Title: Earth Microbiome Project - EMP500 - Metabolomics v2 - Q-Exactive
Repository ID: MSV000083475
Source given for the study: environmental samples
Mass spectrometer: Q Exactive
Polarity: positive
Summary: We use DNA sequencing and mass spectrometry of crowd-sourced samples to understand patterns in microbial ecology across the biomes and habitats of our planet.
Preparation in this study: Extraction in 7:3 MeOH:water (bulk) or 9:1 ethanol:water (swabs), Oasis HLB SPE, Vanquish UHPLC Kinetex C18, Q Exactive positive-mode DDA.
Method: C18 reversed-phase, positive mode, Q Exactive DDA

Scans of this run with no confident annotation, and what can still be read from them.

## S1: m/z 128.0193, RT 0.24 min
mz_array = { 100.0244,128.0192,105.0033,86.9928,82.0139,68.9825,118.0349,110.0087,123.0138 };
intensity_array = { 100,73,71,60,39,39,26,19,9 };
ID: Probably not a sample metabolite as such: magnesium adduct ion, MgC3H6NO3+.

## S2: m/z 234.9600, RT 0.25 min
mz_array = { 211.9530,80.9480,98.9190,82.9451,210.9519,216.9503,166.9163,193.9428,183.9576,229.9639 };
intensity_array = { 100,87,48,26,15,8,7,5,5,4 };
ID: Reads as inorganic or metal-containing ion.

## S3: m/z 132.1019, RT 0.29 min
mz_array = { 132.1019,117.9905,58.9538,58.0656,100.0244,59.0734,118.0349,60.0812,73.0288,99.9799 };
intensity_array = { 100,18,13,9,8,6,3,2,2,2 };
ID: Tentative composition C6H14NO2+.

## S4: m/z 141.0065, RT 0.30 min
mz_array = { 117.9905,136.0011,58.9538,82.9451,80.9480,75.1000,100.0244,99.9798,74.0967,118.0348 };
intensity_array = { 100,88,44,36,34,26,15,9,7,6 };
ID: Probably not a sample metabolite as such: magnesium adduct ion, MgC4H6N2Cl+.

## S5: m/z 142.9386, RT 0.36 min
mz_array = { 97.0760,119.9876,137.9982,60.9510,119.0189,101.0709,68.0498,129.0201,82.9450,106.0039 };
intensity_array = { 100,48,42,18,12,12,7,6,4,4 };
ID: No confident formula. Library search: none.

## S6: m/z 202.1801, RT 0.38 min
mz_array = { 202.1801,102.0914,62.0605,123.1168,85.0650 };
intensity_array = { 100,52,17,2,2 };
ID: Likely 4-Hydroxy-1-(2-hydroxyethyl)-2,2,6,6-tetramethylpiperidine, CC1(C)CC(O)CC(C)(C)N1CCO (C11H23NO2, [M+H]+).
Assigned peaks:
m/z 62.0605 C2H8NO+
m/z 102.0914 C5H12NO+
m/z 202.1801 C11H24NO2+ precursor
Ranked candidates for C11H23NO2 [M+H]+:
4-Hydroxy-1-(2-hydroxyethyl)-2,2,6,6-tetramethylpiperidine, CC1(C)CC(O)CC(C)(C)N1CCO (78%)
1-(2-hydroxyethyl)-2,2,5,6-tetramethylpiperidin-4-ol, CC1C(O)CC(C)(C)N(CCO)C1C (4%)
1-(2-hydroxyethyl)-2,2,5,5-tetramethylpiperidin-4-ol, CC1(C)CN(CCO)C(C)(C)CC1O (4%)
other (14%)

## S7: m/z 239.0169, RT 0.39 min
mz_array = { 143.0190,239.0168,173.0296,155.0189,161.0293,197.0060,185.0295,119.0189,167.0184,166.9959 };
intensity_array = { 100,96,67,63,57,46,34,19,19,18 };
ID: Precursor loses C2H2O to 197.0060. No confident formula. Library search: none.

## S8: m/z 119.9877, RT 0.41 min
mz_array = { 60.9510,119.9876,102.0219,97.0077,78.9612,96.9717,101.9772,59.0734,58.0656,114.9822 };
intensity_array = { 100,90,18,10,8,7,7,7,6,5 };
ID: Reads as inorganic or metal-containing ion.

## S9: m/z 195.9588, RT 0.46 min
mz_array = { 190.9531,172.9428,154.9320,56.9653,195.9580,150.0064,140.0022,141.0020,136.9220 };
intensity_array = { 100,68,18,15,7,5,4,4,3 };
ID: Reads as inorganic or metal-containing ion.

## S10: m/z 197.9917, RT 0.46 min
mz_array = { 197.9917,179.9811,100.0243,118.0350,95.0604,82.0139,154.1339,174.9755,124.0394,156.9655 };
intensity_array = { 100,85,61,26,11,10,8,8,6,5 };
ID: Precursor loses H2O to 179.9811, SO3 to 118.0350. No confident formula. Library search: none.

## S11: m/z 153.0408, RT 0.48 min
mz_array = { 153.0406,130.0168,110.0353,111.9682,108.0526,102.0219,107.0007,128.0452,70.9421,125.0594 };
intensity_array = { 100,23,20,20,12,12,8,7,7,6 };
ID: Tentative composition C5H5N4O2+.

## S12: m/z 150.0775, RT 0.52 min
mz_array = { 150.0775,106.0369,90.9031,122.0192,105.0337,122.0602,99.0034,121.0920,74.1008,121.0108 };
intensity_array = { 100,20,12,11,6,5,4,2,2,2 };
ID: Composition C6H8N5+; not identified further. A better scan would help confirm this.

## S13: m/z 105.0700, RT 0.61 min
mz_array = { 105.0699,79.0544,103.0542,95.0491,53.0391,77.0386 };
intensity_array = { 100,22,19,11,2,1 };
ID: Composition C8H9+; not identified further.

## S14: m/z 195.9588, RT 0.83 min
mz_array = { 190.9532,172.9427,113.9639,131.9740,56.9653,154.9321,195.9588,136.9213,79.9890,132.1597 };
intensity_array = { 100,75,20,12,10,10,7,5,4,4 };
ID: Reads as inorganic or metal-containing ion.

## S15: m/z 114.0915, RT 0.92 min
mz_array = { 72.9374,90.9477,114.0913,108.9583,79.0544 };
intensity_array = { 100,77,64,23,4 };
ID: Tentative composition C6H12NO+. Some main peaks are unassigned, so the spectrum may be mixed.

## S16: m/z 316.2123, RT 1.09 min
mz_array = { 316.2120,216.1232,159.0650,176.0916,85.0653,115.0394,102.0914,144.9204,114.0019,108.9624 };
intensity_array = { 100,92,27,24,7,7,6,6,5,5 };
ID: Tentatively COC(=O)CCC(=O)OCCN1C(C)(C)CC(O)CC1(C)C (C16H29NO5, [M+H]+).
Assigned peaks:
m/z 85.0653 C5H9O+
m/z 102.0914 C5H12NO+
m/z 115.0394 C5H7O3+
m/z 159.0650 C7H11O4+
m/z 176.0916 C7H14NO4+
m/z 216.1232 C10H18NO4+
m/z 316.2120 C16H30NO5+ precursor
Ranked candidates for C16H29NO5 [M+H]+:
COC(=O)CCC(=O)OCCN1C(C)(C)CC(O)CC1(C)C (63%)
C=C(CC(=O)OC)OOCCN1C(C)(C)CC(O)CC1(C)C (6%)
COC(=O)CCC(=O)OCCN1C(C)(C)CCC(O)C1(C)C (3%)
other (28%)

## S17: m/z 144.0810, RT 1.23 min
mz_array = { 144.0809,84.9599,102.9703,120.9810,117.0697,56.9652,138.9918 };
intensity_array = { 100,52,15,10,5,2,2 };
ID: Tentative composition C10H10N+.

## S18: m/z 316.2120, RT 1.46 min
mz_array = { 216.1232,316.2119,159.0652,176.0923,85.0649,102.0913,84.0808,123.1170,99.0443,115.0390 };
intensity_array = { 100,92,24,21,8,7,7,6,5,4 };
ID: Tentatively COC(=O)CCC(=O)OCCN1C(C)(C)CC(O)CC1(C)C (C16H29NO5, [M+H]+).
Assigned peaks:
m/z 84.0808 C5H10N+
m/z 85.0649 C5H9O+
m/z 99.0443 C5H7O2+
m/z 102.0913 C5H12NO+
m/z 115.0390 C5H7O3+
m/z 123.1170 C9H15+
m/z 159.0652 C7H11O4+
m/z 176.0923 C7H14NO4+
m/z 216.1232 C10H18NO4+
m/z 316.2119 C16H30NO5+ precursor
Ranked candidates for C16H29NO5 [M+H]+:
COC(=O)CCC(=O)OCCN1C(C)(C)CC(O)CC1(C)C (66%)
C=C(CC(=O)OC)OOCCN1C(C)(C)CC(O)CC1(C)C (6%)
COC(=O)CCC(=O)OCCN1C(C)(C)CCC(O)C1(C)C (3%)
other (25%)

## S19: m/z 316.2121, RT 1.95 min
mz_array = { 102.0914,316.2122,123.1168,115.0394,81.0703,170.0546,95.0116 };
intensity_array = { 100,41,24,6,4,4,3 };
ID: Ion C16H30NO5+, likely [M+H]+ of C16H29NO5; structure open. Class: Fatty Acyls.
Assigned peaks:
m/z 81.0703 C6H9+
m/z 102.0914 C5H12NO+
m/z 115.0394 C5H7O3+
m/z 123.1168 C9H15+
m/z 316.2122 C16H30NO5+ precursor
Ranked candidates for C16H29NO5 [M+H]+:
COC(=O)CCC(=O)OCCN1C(C)(C)CC(O)CC1(C)C (11%)
CC1(C)CC(OC(=O)CCCC(=O)O)CC(C)(C)N1CCO (in silico) (3%)
COC(=O)CCC(=O)OC1CC(C)(C)N(CCO)C(C)(C)C1 (in silico) (3%)
other (83%)

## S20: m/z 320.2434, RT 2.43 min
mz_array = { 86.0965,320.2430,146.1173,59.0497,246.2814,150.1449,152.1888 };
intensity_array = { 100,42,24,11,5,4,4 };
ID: Tentative composition C16H34NO5+. This ion alone may not settle the call.
Assigned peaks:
m/z 59.0497 C3H7O+
m/z 86.0965 C5H12N+
m/z 146.1173 C7H16NO2+
m/z 320.2430 C16H34NO5+ precursor

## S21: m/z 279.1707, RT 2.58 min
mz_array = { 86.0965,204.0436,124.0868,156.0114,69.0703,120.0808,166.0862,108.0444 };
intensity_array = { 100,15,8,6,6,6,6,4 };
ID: [M+H]+ of C15H22N2O3; a weak lead is H-Leu-Phe-OH, CC(C)CC(N)C(=O)NC(Cc1ccccc1)C(=O)O or something close to it. Class: Carboxylic acids and derivatives.
Assigned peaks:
m/z 69.0703 C5H9+
m/z 86.0965 C5H12N+
m/z 120.0808 C8H10N+
m/z 166.0862 C9H12NO2+
Ranked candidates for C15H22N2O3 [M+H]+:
H-Ile-Phe, CCC(C)C(N)C(=O)NC(Cc1ccccc1)C(=O)O (16%)
H-Leu-Phe-OH, CC(C)CC(N)C(=O)NC(Cc1ccccc1)C(=O)O (12%)
other (72%)

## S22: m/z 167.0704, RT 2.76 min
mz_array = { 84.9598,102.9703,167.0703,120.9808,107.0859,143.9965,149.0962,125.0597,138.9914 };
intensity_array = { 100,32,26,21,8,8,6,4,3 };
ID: Ion C9H11O3+, likely [M+H]+ of C9H10O3; structure open. Some main peaks are unassigned, so the spectrum may be mixed.

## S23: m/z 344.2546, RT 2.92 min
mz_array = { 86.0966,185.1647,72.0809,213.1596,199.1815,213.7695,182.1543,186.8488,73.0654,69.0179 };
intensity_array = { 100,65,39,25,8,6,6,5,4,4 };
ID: [M+H]+ of C17H33N3O4; a weak lead is Val-Leu-Ile, CCC(C)C(NC(=O)C(CC(C)C)NC(=O)C(N)C(C)C)C(=O)O or something close to it.
Assigned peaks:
m/z 72.0809 C4H10N+
m/z 73.0654 C4H9O+
m/z 86.0966 C5H12N+
m/z 182.1543 C11H20NO+
m/z 185.1647 C10H21N2O+
m/z 199.1815 C11H23N2O+
m/z 213.1596 C11H21N2O2+
Ranked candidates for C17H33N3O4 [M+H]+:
Val-Ile-Ile, CCC(C)C(NC(=O)C(NC(=O)C(N)C(C)C)C(C)CC)C(=O)O (6%)
Val-Ile-Leu, CCC(C)C(NC(=O)C(N)C(C)C)C(=O)NC(CC(C)C)C(=O)O (4%)
Val-Leu-Ile, CCC(C)C(NC(=O)C(CC(C)C)NC(=O)C(N)C(C)C)C(=O)O (3%)
other (87%)

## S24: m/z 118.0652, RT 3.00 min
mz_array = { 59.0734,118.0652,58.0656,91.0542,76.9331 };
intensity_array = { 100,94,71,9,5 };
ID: Composition C8H8N+; not identified further.

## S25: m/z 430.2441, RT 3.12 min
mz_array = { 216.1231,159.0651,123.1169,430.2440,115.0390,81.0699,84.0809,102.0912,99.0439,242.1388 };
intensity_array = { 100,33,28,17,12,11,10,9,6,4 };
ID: Likely COC(=O)CCC(=O)OCCN1C(C)(C)CC(OC(=O)CCC(=O)OC)CC1(C)C (C21H35NO8, [M+H]+). Class: Carboxylic acids and derivatives.
Assigned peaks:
m/z 81.0699 C6H9+
m/z 84.0809 C5H10N+ tetrahydropyridinium (piperidine type)
m/z 99.0439 C5H7O2+
m/z 102.0912 C5H12NO+
m/z 115.0390 C5H7O3+ (piece *C(=O)CCC(=O)OC)
m/z 123.1169 C9H15+
m/z 159.0651 C7H11O4+ (piece *CCOC(=O)CCC(=O)OC)
m/z 216.1231 C10H18NO4+
m/z 242.1388 C12H20NO4+
m/z 430.2440 C21H36NO8+ precursor
Ranked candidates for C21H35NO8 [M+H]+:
COC(=O)CCC(=O)OCCN1C(C)(C)CC(OC(=O)CCC(=O)OC)CC1(C)C (77%)
other (23%)

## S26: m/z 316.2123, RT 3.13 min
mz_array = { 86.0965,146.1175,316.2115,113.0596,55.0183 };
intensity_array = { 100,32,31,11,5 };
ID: Ion C16H30NO5+, likely [M+H]+ of C16H29NO5; structure open. A better scan would help confirm this.
Assigned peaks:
m/z 55.0183 C3H3O+
m/z 86.0965 C5H12N+
m/z 113.0596 C6H9O2+
m/z 146.1175 C7H16NO2+
m/z 316.2115 C16H30NO5+ precursor
Ranked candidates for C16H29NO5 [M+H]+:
CC(C)CC(NC(=O)CCCCCCCCC(=O)O)C(=O)O (in silico) (8%)
CCC(C)C(NC(=O)CCCCCCCCC(=O)O)C(=O)O (in silico) (4%)
other (88%)

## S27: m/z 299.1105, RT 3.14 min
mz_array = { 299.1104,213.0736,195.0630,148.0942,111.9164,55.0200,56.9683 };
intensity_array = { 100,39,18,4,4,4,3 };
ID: Tentative composition C12H20NaO7+.
Assigned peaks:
m/z 195.0630 C8H12NaO4+
m/z 213.0736 C8H14NaO5+ (C4H6O2 lost)
m/z 299.1104 C12H20NaO7+ precursor
Ranked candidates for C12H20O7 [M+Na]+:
3R-[3R-(3R-Hydroxybutyryloxy)-butyryloxy)buteric acid, CC(O)CC(=O)OC(C)CC(=O)OC(C)CC(=O)O (5%)
C=C(C)C(=O)OCCCOC1OC(CO)C(O)C1O (4%)
other (91%)

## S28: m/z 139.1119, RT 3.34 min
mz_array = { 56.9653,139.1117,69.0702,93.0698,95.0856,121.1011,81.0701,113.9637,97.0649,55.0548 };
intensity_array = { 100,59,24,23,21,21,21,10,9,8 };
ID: Composition C9H15O+; not identified further.
Assigned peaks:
m/z 55.0548 C4H7+ (C5H8O lost)
m/z 69.0702 C5H9+ (C4H6O lost)
m/z 81.0701 C6H9+ (C3H6O lost)
m/z 93.0698 C7H9+ (C2H6O lost)
m/z 95.0856 C7H11+ (C2H4O lost)
m/z 97.0649 C6H9O+ (C3H6 lost)
m/z 121.1011 C9H13+ (H2O lost)
m/z 139.1117 C9H15O+ precursor
Ranked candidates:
Trans,cis-2,6-Nonadienal, CCC=CCCC=CC=O as [M+H]+ (10%)
4-Hydroxynonenal, CCCCCC(O)C=CC=O as [M+H-H2O]+ (5%)
2-prop-2-enylcyclohexan-1-one, C=CCC1CCCCC1=O as [M+H]+ (3%)
other (82%)

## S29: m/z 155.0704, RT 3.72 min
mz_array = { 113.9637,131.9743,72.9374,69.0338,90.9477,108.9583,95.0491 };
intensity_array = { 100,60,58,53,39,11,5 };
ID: Composition C8H11O3+; not identified further. A better scan would help confirm this. Some main peaks are unassigned, so the spectrum may be mixed.

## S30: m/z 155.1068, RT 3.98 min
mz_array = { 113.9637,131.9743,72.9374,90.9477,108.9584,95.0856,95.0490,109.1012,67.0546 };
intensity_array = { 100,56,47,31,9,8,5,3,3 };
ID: Ion C9H15O2+, likely [M+H]+ of C9H14O2; structure open. Some main peaks are unassigned, so the spectrum may be mixed.

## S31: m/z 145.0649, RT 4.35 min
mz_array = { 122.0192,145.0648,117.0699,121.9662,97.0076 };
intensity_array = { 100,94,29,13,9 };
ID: Composition C10H9O+; not identified further. A better scan would help confirm this.

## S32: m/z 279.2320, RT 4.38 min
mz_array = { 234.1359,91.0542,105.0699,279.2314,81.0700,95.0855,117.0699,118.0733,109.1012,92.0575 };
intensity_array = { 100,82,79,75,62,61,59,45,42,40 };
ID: Low-mass fragments fit 109.1012 C8H13+, 105.0699 C8H9+, 95.0855 C7H11+, 91.0542 C7H7+, 81.0700 C6H9+. Possible markers: 91.0542 (benzyl or tropylium). No confident formula. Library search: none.

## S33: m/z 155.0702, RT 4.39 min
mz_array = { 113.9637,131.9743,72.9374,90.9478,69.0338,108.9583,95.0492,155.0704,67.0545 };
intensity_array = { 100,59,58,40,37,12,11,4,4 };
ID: Composition C8H11O3+; not identified further. A better scan would help confirm this. Some main peaks are unassigned, so the spectrum may be mixed.

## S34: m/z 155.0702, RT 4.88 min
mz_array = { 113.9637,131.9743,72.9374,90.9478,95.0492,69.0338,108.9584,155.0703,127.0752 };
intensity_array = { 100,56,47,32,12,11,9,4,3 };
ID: Composition C8H11O3+; not identified further. A better scan would help confirm this. Some main peaks are unassigned, so the spectrum may be mixed.
